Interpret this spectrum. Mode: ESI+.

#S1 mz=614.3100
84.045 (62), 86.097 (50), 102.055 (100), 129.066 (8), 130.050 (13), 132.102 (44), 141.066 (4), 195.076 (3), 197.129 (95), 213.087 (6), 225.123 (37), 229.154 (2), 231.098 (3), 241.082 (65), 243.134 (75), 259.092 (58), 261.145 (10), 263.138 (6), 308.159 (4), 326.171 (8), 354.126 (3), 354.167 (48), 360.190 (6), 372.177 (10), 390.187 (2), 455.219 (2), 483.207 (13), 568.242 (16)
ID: Low-mass fragments fit 132.102 C6H14NO2+, 130.050 C5H8NO3+, 129.066 C5H9N2O2+, 102.055 C4H8NO2+, 86.097 C5H12N+, 84.045 C4H6NO+. Possible markers: 86.097 (leucine or isoleucine immonium), 84.045 (glutamate or glutamine fragment). tR 2.8 min.

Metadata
Listed for the study as a whole: Pseudomonas, Bacillus
Mass spectrometer: Q Exactive
Time: 96 h
Medium: LB agar
Study: Pseud Bac timecourse 2
